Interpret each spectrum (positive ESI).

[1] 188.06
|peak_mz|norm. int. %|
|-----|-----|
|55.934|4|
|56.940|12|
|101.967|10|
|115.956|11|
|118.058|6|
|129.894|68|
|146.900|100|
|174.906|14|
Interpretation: Likely inorganic or metal-containing ion. Estimated probability 0.80. It comes off at 8.3 min.

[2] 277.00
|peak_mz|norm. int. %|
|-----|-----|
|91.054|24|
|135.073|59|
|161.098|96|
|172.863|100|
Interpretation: Likely inorganic or metal-containing ion. This scan alone may not settle the call. Estimated probability 0.78. It comes off at 8.2 min.

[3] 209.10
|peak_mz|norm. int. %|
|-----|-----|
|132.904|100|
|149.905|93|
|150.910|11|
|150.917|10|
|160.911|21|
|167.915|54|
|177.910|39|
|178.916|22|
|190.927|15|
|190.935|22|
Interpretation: Likely inorganic or metal-containing ion. Estimated probability 0.80. It comes off at 8.2 min.

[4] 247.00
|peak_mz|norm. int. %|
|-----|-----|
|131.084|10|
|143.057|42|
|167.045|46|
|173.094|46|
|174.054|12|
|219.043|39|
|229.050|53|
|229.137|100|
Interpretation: Likely inorganic or metal-containing ion. This scan alone may not settle the call. Estimated probability 0.78. It comes off at 8.2 min.

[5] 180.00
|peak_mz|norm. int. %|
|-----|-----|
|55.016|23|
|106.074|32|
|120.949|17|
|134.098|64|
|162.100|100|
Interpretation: Likely inorganic or metal-containing ion. This scan alone may not settle the call. Estimated probability 0.78. It comes off at 8.2 min.

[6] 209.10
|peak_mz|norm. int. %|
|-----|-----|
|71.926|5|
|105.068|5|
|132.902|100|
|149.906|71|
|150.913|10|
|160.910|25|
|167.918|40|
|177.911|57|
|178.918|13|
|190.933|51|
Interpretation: Likely inorganic or metal-containing ion. Estimated probability 0.80. It comes off at 8.2 min.

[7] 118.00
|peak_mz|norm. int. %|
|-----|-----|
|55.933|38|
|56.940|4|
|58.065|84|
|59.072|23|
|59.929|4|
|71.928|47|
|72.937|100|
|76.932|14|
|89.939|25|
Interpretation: Likely inorganic or metal-containing ion. Estimated probability 0.80. It comes off at 8.2 min.

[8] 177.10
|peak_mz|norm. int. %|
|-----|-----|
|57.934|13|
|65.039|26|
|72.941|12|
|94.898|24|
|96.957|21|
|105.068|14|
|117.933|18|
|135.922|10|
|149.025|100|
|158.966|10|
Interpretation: Likely inorganic or metal-containing ion. This scan alone may not settle the call. Estimated probability 0.78. It comes off at 8.2 min.

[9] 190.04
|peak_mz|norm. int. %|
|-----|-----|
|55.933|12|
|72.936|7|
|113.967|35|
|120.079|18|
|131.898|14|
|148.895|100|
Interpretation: Likely inorganic or metal-containing ion. This scan alone may not settle the call. Estimated probability 0.78. It comes off at 8.2 min.

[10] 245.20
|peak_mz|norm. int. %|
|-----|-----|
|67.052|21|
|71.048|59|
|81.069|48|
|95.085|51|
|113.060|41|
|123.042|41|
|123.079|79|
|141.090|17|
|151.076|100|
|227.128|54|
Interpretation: Likely inorganic or metal-containing ion. This scan alone may not settle the call. Estimated probability 0.78. It comes off at 8.2 min.

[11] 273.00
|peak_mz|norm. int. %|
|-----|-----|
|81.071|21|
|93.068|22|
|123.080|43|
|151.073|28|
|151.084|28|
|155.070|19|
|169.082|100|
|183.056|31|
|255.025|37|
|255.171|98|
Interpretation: Not annotated. It comes off at 8.2 min.

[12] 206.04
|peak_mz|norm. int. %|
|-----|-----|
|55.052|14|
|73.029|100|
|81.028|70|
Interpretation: Likely inorganic or metal-containing ion. This scan alone may not settle the call. Estimated probability 0.78. It comes off at 8.2 min.

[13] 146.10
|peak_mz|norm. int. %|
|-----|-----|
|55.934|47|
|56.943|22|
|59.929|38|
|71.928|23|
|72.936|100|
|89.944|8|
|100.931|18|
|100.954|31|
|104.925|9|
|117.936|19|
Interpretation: Likely inorganic or metal-containing ion. Estimated probability 0.80. It comes off at 8.2 min.

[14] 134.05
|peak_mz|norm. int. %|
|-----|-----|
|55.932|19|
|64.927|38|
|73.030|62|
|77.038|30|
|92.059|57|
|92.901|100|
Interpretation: Likely inorganic or metal-containing ion. This scan alone may not settle the call. Estimated probability 0.78. It comes off at 8.2 min.

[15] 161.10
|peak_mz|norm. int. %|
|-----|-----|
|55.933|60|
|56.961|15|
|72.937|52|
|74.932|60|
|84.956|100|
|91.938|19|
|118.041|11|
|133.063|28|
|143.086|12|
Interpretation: Likely inorganic or metal-containing ion. This scan alone may not settle the call. Estimated probability 0.78. It comes off at 8.2 min.

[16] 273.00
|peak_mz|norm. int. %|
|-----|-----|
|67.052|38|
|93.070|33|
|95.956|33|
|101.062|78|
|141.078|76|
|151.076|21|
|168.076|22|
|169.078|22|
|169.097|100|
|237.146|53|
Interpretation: No annotation. It comes off at 8.2 min.

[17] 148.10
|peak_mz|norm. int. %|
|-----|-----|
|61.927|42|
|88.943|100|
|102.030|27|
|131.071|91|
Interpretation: Likely inorganic or metal-containing ion. This scan alone may not settle the call. Estimated probability 0.77. It comes off at 8.2 min.

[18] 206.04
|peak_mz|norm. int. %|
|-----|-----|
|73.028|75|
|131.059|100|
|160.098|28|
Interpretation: Likely inorganic or metal-containing ion. This scan alone may not settle the call. Estimated probability 0.78. It comes off at 8.2 min.

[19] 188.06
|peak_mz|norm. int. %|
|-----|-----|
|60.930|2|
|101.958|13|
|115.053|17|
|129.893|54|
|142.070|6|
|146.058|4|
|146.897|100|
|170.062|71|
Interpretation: Likely inorganic or metal-containing ion. This scan alone may not settle the call. Estimated probability 0.78. It comes off at 8.2 min.

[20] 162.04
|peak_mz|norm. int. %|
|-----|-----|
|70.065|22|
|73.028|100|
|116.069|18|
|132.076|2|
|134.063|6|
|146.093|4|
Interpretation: Fragments with one fitting formula: 73.028 C3H5O2+. It comes off at 8.2 min.

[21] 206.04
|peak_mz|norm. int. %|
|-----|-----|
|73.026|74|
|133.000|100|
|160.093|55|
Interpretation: Likely inorganic or metal-containing ion. This scan alone may not settle the call. Estimated probability 0.78. It comes off at 8.3 min.

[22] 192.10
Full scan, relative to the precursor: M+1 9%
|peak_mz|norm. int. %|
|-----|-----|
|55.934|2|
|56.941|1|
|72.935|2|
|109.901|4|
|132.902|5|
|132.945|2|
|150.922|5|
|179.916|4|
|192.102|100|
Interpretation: Likely inorganic or metal-containing ion. This scan alone may not settle the call. Estimated probability 0.78. It comes off at 8.2 min.

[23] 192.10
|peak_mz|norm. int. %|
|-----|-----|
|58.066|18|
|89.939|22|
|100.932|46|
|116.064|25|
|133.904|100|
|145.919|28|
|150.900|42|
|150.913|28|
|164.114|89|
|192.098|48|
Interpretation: Likely inorganic or metal-containing ion. This scan alone may not settle the call. Estimated probability 0.78. The spectrum may be mixed. It comes off at 8.2 min.

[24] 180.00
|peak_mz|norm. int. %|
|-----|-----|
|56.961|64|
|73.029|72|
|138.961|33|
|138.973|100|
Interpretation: Likely inorganic or metal-containing ion. This scan alone may not settle the call. Estimated probability 0.78. It comes off at 8.2 min.

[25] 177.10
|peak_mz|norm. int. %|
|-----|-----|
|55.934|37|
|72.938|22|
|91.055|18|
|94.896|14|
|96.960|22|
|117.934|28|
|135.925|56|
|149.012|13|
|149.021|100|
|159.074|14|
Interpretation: Likely inorganic or metal-containing ion. This scan alone may not settle the call. Estimated probability 0.78. The spectrum may be mixed. It comes off at 8.2 min.

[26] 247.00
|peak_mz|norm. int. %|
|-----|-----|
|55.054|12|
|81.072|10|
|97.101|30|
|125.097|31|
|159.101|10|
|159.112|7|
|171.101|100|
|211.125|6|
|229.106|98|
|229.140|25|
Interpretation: Likely inorganic or metal-containing ion. This scan alone may not settle the call. Estimated probability 0.78. It comes off at 8.2 min.

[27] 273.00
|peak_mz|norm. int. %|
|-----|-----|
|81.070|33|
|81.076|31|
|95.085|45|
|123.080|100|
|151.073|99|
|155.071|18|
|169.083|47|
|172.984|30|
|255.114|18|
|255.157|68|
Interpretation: No annotation. It comes off at 8.2 min.

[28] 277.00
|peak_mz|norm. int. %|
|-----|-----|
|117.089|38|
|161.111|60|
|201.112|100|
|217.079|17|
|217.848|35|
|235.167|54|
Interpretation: Likely inorganic or metal-containing ion. This scan alone may not settle the call. Estimated probability 0.78. It comes off at 8.2 min.

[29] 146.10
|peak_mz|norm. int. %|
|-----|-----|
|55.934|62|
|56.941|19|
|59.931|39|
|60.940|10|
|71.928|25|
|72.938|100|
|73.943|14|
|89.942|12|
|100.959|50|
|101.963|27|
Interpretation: Likely inorganic or metal-containing ion. Estimated probability 0.80. It comes off at 8.2 min.

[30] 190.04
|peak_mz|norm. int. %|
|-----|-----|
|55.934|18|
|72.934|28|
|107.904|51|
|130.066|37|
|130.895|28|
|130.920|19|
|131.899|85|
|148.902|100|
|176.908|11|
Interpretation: Likely inorganic or metal-containing ion. Estimated probability 0.80. It comes off at 8.3 min.

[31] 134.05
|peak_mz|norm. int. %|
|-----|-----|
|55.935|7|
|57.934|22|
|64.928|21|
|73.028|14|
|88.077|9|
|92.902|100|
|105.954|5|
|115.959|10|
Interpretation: Likely inorganic or metal-containing ion. This scan alone may not settle the call. Estimated probability 0.78. It comes off at 8.2 min.

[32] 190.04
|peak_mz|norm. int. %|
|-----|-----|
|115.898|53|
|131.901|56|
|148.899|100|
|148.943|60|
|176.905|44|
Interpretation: Likely inorganic or metal-containing ion. This scan alone may not settle the call. Estimated probability 0.78. It comes off at 8.2 min.

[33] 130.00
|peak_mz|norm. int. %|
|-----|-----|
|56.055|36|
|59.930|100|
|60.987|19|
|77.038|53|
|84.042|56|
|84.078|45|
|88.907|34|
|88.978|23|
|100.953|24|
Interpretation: Likely inorganic or metal-containing ion. This scan alone may not settle the call. Estimated probability 0.78. It comes off at 8.2 min.

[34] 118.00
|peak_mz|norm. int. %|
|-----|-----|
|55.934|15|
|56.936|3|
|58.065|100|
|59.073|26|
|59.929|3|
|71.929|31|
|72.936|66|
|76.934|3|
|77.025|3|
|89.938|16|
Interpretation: Likely inorganic or metal-containing ion. Estimated probability 0.80. It comes off at 8.2 min.

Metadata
Organism or sample type: Mus musculus
Instrument: ABI Sciex 5600 TripleTOF
Study design: Mouse serum tryptophan metabolites were measured to test whether their levels depend on AHR and CYP1A1 expression. Serum from wild type, Ahr heterozygous and Ahr knockout mice on chow was compared, and wild type mice with or without PCB126 exposure were also compared.
Treatment: none (chow diet)
Material: serum
Genotype: Ahr heterozygous (Ahr+/-)
Sample: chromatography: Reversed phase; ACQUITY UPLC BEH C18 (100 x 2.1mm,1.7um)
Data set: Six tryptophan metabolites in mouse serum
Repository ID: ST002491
